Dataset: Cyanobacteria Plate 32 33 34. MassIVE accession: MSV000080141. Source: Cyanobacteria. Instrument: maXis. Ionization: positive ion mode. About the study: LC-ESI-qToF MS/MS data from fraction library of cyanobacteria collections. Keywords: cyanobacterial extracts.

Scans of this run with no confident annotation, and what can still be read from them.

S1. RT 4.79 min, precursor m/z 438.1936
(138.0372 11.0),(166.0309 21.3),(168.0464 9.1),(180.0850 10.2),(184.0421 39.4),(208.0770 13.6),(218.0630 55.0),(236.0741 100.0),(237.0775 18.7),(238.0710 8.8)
Formula candidates: C22H32NO6S+ 0.16.

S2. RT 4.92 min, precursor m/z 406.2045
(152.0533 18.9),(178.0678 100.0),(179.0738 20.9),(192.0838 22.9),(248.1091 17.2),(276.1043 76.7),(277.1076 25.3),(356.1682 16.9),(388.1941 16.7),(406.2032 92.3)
Mass differences fit H2O to 388.1941. Formula candidates: C22H32NO4S+ 0.59. If C22H32NO4S+: fragments: 388.1941 C22H30NO3S+, 356.1682 C21H26NO2S+, 276.1043 C15H18NO2S+, 248.1091 C14H18NOS+, 192.0838 C11H14NS+.

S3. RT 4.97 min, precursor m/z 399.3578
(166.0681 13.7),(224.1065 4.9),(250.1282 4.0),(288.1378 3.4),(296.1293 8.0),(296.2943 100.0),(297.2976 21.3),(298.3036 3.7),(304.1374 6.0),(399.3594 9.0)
Likely pendecamaine, CCCCCCCCCCCCCCCC(=O)NCCC[N+](C)(C)CC(=O)[O-] or a close isomer (C23H46N2O3, [M+H]+). A better scan would help confirm this.
Assigned peaks: 399.3594 C23H47N2O3+ precursor; 296.2943 C19H38NO+
Structure candidates for C23H46N2O3 [M+H]+, most likely first: pendecamaine, CCCCCCCCCCCCCCCC(=O)NCCC[N+](C)(C)CC(=O)[O-], p=0.76; something else, p=0.24

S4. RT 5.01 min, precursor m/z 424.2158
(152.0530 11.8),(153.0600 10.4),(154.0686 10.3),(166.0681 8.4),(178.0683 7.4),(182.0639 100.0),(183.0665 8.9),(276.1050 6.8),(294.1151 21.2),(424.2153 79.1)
Formula candidates: C22H34NO5S+ 0.55. If right, neutral C22H33NO5S, [M+H]+. If C22H34NO5S+: fragment formulas: 294.1151 C15H20NO3S+, 276.1050 C15H18NO2S+, 182.0639 C9H12NOS+, 154.0686 C8H12NS+.

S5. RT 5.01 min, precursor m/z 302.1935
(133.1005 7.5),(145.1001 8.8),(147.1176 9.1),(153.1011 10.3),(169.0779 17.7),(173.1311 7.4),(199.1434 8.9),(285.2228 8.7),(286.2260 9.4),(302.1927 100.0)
By mass alone: 147.1176 C11H15+, 133.1005 C10H13+.

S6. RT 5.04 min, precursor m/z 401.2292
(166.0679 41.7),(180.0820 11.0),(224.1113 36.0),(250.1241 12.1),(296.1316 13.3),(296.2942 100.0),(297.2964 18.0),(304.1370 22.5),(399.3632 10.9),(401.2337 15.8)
Ion formula probably C22H34NaO5+. A better scan would help confirm this. Some main peaks are unassigned, so the spectrum may be mixed.

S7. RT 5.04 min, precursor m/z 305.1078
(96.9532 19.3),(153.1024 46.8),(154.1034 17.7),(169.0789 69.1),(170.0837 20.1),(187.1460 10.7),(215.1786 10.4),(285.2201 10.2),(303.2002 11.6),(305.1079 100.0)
Best structure, with high confidence: diazinon, CCOP(=S)(OCC)Oc1cc(C)nc(C(C)C)n1 (C12H21N2O3PS, [M+H]+).

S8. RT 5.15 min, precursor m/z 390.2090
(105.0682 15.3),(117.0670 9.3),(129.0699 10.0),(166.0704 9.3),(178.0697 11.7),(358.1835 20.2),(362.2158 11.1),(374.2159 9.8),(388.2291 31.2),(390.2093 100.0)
Mass differences fit CH4O to 358.1835. By mass alone: 129.0699 C10H9+.
